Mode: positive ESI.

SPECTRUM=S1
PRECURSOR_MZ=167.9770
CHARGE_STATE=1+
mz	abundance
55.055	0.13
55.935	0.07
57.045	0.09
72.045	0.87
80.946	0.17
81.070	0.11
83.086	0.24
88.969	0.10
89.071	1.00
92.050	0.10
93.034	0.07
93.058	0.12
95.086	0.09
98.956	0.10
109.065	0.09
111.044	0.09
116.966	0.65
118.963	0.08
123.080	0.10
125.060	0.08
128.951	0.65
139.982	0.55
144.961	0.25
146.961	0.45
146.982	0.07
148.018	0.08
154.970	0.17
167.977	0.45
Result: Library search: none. No formula scored well. Losses from the precursor: CO to 139.982. RT = 3.0 min

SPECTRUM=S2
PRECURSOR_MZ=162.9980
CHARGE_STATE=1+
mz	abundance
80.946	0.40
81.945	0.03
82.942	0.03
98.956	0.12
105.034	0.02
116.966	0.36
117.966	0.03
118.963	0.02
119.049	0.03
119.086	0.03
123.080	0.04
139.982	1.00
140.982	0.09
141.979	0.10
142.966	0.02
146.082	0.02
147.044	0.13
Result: Reads as inorganic or metal-containing ion. RT = 2.7 min

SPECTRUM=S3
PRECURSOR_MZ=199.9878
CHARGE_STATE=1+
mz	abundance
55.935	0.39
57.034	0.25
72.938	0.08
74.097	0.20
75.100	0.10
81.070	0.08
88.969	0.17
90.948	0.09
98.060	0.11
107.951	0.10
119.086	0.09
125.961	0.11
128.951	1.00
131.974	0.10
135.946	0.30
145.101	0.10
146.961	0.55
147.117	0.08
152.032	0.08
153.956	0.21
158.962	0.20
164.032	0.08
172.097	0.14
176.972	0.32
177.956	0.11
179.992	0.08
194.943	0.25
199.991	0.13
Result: Reads as inorganic or metal-containing ion. RT = 2.6 min

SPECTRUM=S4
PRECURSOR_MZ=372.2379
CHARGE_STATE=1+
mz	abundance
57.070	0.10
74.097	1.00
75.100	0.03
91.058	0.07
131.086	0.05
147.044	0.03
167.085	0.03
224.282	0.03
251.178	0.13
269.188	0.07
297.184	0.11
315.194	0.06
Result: Best ion formula, uncertain: C19H34NO6+. This ion alone may not settle the call. RT = 2.6 min.
Peaks:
- m/z 57.070 C4H9+
- m/z 74.097 C4H12N+

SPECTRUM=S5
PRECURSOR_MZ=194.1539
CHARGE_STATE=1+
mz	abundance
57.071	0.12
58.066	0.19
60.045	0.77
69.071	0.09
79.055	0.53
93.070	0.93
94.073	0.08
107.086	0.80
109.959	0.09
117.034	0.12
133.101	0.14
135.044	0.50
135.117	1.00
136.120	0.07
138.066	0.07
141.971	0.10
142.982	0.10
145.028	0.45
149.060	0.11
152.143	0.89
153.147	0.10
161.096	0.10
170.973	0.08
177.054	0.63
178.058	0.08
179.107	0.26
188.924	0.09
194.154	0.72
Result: Ion C12H20NO+, likely [M+H]+ of C12H19NO; structure open. RT = 2.8 min.
Peaks:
- m/z 57.071 C4H9+
- m/z 58.066 C3H8N+
- m/z 60.045 C2H6NO+
- m/z 69.071 C5H9+
- m/z 79.055 C6H7+
- m/z 93.070 C7H9+
- m/z 107.086 C8H11+ (loss of C4H9NO)
- m/z 152.143 C10H18N+ (loss of C2H2O)
- m/z 194.154 C12H20NO+ (precursor)

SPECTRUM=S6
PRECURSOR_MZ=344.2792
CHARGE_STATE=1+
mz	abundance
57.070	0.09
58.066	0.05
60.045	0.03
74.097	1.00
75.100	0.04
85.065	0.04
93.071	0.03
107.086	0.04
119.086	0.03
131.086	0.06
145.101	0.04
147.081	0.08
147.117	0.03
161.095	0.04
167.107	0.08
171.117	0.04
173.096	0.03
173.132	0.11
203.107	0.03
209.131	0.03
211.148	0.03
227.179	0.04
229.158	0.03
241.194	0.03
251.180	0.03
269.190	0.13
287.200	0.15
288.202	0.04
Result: Best ion formula, uncertain: C19H38NO4+. RT = 2.8 min.
Peaks:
- m/z 57.070 C4H9+
- m/z 58.066 C3H8N+
- m/z 74.097 C4H12N+
- m/z 107.086 C8H11+
- m/z 147.081 C10H11O+
- m/z 167.107 C10H15O2+

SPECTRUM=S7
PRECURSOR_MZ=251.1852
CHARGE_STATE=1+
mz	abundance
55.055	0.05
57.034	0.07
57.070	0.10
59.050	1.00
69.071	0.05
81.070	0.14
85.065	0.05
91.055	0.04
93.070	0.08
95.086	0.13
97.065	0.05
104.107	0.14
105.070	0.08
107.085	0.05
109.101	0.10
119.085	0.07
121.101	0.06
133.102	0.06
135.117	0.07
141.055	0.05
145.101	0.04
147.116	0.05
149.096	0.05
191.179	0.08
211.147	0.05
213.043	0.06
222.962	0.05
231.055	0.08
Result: Ion C12H27O5+, likely [M+H]+ of C12H26O5; structure open. RT = 2.6 min.
Structure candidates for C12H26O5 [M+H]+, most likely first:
- Tetrapropylene glycol, CC(O)COC(C)COC(C)COC(C)CO, p=0.37
- something else, p=0.63
Peaks:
- m/z 55.055 C4H7+
- m/z 57.034 C3H5O+
- m/z 57.070 C4H9+
- m/z 59.050 C3H7O+
- m/z 69.071 C5H9+
- m/z 81.070 C6H9+
- m/z 85.065 C5H9O+
- m/z 91.055 C7H7+
- m/z 93.070 C7H9+
- m/z 95.086 C7H11+
- m/z 97.065 C6H9O+
- m/z 105.070 C8H9+
- m/z 107.085 C8H11+
- m/z 109.101 C8H13+
- m/z 119.085 C9H11+
- m/z 149.096 C10H13O+

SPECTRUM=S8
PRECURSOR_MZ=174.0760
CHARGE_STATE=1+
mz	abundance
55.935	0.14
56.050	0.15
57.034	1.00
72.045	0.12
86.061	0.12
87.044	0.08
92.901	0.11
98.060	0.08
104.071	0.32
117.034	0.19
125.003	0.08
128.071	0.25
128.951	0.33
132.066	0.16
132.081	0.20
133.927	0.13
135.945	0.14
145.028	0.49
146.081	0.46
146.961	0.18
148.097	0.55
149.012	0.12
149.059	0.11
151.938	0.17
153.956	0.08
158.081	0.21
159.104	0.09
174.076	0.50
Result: Best ion formula, uncertain: C7H12NO4+. RT = 2.7 min

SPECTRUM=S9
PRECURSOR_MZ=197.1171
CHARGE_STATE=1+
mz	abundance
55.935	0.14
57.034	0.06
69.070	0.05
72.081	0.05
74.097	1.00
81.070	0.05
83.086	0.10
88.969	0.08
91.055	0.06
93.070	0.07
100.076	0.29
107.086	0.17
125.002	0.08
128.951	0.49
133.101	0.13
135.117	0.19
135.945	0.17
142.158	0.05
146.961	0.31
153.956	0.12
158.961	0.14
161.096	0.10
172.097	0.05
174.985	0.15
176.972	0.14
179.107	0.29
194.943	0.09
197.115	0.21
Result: Ion C11H17O3+, likely [M+H]+ of C11H16O3; structure open. Much of the strong signal is not assigned to this ion. RT = 2.8 min

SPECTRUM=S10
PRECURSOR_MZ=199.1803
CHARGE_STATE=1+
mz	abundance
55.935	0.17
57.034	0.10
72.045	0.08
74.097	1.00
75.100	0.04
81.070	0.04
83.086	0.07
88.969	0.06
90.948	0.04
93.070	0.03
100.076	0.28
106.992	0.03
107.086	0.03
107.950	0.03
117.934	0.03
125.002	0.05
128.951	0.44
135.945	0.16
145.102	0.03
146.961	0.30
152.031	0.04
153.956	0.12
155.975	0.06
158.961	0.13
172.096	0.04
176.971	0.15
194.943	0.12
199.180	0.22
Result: Ion C11H23N2O+, likely [M+H]+ of C11H22N2O; structure open. RT = 2.9 min

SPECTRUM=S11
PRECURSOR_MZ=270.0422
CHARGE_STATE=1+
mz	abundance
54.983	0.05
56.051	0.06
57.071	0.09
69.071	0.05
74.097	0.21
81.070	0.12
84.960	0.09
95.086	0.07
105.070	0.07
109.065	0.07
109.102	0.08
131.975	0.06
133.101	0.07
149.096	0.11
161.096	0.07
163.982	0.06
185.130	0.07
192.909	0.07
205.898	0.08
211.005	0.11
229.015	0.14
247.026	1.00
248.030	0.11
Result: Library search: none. No formula scored well. Small ions: 109.065 C7H9O+, 105.070 C8H9+, 95.086 C7H11+, 81.070 C6H9+. RT = 2.6 min

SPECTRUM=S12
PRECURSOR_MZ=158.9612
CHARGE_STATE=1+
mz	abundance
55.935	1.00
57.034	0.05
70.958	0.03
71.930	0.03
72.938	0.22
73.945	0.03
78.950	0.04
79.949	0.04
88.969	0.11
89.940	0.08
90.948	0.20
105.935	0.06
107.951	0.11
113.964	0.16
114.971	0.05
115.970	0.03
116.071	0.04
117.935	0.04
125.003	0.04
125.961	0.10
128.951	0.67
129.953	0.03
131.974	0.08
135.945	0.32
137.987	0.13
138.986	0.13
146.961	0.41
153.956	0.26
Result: Reads as inorganic or metal-containing ion. RT = 2.8 min

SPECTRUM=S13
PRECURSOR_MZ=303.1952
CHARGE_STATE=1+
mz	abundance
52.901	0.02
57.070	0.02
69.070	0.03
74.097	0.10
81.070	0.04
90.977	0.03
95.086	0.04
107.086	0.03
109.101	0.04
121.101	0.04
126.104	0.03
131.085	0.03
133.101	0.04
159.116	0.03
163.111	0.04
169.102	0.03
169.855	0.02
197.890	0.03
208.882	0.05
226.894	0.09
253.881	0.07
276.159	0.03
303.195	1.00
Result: Composition C19H27O3+; not identified further. A better scan would help confirm this. RT = 2.8 min

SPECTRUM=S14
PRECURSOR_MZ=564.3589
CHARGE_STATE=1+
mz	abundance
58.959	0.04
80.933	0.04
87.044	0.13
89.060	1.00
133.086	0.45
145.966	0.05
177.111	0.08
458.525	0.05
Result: Tentatively dodecaethylene glycol, OCCOCCOCCOCCOCCOCCOCCOCCOCCOCCOCCOCCO (C24H50O13, [M+NH4]+). Class: Organooxygen compounds. RT = 2.7 min.
Structure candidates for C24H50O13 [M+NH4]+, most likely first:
- dodecaethylene glycol, OCCOCCOCCOCCOCCOCCOCCOCCOCCOCCOCCOCCO, p=0.57
- something else, p=0.43
Peaks:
- m/z 87.044 C4H7O2+
- m/z 89.060 C4H9O2+
- m/z 177.111 C8H17O4+

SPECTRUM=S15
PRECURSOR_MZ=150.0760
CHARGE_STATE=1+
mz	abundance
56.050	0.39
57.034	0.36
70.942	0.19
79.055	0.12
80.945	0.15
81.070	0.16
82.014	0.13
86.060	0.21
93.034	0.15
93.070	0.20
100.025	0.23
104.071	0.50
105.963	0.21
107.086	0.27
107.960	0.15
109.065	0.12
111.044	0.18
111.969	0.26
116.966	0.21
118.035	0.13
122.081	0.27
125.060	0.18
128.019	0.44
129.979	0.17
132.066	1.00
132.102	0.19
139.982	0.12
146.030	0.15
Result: Ion C5H12NO4+, likely [M+H]+ of C5H11NO4; structure open. Much of the strong signal is not assigned to this ion. RT = 2.8 min

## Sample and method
Source given for the study: environmental samples
Acquired on: Q Exactive HF
Preparation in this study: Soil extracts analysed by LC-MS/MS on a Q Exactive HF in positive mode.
Method: positive mode LC-MS/MS, Q Exactive HF
Material: forest soil
Setting: forest
Data set: Tuebingen Forest Soil Meta-Metabolome
Repository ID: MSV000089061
